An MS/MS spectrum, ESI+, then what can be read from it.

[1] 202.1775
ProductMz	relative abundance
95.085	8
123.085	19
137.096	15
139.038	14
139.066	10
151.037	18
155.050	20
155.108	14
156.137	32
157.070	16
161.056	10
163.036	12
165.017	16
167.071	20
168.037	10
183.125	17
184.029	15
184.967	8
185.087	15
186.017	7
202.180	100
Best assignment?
Tentative composition C11H24NO2+. This scan alone may not settle the call. Much of the strong signal is not assigned to this ion. Eluted at 2.1 min.

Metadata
Instrument: maXis
Sample metadata: run type: blank; method: reverse phase C18, positive ESI, Maxis Impact II
Study: Lululemon clothes study
